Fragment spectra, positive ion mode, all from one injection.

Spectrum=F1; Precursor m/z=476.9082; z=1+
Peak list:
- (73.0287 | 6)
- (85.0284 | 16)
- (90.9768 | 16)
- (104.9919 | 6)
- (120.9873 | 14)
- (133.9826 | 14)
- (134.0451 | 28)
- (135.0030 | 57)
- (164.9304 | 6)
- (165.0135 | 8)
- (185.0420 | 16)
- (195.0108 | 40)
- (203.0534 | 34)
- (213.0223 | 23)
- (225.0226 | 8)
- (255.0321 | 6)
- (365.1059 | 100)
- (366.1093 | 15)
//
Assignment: Fragments with one fitting formula: 85.0284 C4H5O2+, 73.0287 C3H5O2+. No formula scored well. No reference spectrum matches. RT 17 s.

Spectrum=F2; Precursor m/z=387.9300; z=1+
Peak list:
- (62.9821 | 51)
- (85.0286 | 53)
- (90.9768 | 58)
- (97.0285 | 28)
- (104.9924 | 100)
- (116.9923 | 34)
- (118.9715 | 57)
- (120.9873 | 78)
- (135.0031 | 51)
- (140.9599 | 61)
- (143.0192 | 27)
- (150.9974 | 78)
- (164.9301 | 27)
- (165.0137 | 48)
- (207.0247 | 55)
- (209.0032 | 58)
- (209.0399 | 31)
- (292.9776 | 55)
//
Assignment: Fragments with one fitting formula: 85.0286 C4H5O2+. No formula scored well. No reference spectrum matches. RT 16 s.

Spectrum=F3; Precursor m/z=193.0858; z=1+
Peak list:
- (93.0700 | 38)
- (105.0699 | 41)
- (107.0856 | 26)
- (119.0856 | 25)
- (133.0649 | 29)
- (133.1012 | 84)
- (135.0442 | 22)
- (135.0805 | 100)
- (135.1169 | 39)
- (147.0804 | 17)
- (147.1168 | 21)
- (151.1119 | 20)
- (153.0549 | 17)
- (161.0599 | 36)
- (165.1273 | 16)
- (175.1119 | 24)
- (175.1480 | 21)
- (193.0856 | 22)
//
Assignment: Mass differences fit CH4O to 161.0599, C2H4O2 to 133.0649, C2H2O3 to 119.0856, C3H2O3 to 107.0856. Formula candidates: C11H13O3+ (66% of fragment height). Assuming C11H13O3+: fragment formulas: 161.0599 C10H9O2+, 153.0549 C8H9O3+, 147.0804 C10H11O+, 135.0805 C9H11O+, 135.0442 C8H7O2+, 133.0649 C9H9O+, 119.0856 C9H11+, 107.0856 C8H11+, 105.0699 C8H9+, 93.0700 C7H9+. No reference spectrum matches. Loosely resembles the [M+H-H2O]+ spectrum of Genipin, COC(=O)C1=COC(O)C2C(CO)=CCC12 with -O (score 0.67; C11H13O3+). RT 118 s.

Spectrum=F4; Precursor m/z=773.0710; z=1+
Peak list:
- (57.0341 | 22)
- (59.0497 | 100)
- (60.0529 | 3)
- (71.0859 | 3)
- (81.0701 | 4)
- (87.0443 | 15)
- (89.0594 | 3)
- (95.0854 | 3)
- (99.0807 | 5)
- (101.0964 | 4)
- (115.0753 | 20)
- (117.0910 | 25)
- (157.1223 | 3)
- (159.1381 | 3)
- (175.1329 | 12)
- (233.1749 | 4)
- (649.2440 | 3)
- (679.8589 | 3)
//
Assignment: Fragments with one fitting formula: 87.0443 C4H7O2+, 59.0497 C3H7O+, 57.0341 C3H5O+. No formula scored well. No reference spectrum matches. RT 359 s.

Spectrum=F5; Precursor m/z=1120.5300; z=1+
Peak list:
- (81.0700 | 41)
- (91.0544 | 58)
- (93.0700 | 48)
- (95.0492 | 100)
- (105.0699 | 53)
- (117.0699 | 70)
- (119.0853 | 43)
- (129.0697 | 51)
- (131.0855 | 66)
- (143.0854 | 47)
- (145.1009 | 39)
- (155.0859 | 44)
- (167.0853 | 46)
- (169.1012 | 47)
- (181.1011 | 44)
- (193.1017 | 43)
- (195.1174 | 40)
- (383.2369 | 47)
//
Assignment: Fragments with one fitting formula: 169.1012 C13H13+, 155.0859 C12H11+, 145.1009 C11H13+, 143.0854 C11H11+, 131.0855 C10H11+, 129.0697 C10H9+, 119.0853 C9H11+, 117.0699 C9H9+, 105.0699 C8H9+, 93.0700 C7H9+, 91.0544 C7H7+, 81.0700 C6H9+. No formula scored well. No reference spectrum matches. RT 236 s.

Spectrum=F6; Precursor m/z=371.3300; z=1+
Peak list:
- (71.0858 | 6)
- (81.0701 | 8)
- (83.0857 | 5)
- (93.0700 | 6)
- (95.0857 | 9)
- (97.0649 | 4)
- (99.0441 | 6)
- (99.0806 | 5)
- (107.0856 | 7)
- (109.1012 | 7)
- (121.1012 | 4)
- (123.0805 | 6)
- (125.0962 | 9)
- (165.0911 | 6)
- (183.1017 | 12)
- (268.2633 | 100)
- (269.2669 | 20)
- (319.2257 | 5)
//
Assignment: Fragments with one fitting formula: 109.1012 C8H13+, 107.0856 C8H11+, 95.0857 C7H11+, 93.0700 C7H9+, 81.0701 C6H9+, 71.0858 C5H11+. No formula scored well. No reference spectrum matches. RT 219 s.

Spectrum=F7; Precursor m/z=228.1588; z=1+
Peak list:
- (71.0496 | 36) = C4H7O+
- (93.0699 | 38) = C7H9+
- (95.0492 | 33) = C6H7O+
- (95.0857 | 34) = C7H11+
- (99.0441 | 48) = C5H7O2+
- (109.0650 | 58) = C7H9O+
- (109.1013 | 65) = C8H13+
- (123.0806 | 72) = C8H11O+
- (125.0597 | 42) = C7H9O2+
- (125.0962 | 90) = C8H13O+
- (147.0804 | 37) = C10H11O+
- (151.0759 | 49) = C9H11O2+
- (151.1120 | 51) = C10H15O+
- (165.0910 | 86) = C10H13O2+
- (167.0705 | 57)
- (183.1017 | 100) = C10H15O3+
- (193.0860 | 40)
- (209.1532 | 32)
//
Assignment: Ion C12H22NO3+, likely [M+NH4]+ of C12H18O3; structure open. Confidence 0.88. RT 93 s.

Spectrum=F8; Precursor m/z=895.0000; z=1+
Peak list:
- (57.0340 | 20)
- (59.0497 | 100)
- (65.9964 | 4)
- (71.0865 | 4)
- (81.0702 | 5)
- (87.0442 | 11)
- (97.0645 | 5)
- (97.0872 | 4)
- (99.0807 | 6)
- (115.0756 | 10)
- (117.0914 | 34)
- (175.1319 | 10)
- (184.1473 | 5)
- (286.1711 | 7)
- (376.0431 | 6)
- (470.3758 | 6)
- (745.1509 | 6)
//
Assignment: Fragments with one fitting formula: 117.0914 C6H13O2+, 87.0442 C4H7O2+, 81.0702 C6H9+, 59.0497 C3H7O+, 57.0340 C3H5O+. No formula scored well. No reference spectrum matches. RT 363 s.

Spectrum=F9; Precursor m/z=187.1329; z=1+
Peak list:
- (55.0548 | 100) = C4H7+
- (56.9653 | 69)
- (69.0703 | 72) = C5H9+
- (79.0181 | 49) = C5H3O+
- (81.0701 | 74) = C6H9+
- (88.0229 | 33)
- (95.0856 | 97) = C7H11+
- (97.0649 | 63) = C6H9O+
- (97.9914 | 66)
- (115.0411 | 38)
- (116.0020 | 30)
- (123.0806 | 48) = C8H11O+
- (123.1169 | 96) = C9H15+
- (124.0464 | 74)
- (133.1013 | 29) = C10H13+
- (141.0910 | 79) = C8H13O2+
- (175.0280 | 64)
- (184.0282 | 33)
//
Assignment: Ion C10H19O3+, likely [M+H]+ of C10H18O3; structure open. Confidence 0.70. RT 161 s.

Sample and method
Organism: Homo sapiens
Instrument: Q Exactive
Time: day 5
Method: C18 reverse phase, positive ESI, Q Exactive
Material: arm skin swab
Extract: ethanol-water (9:1)
MassIVE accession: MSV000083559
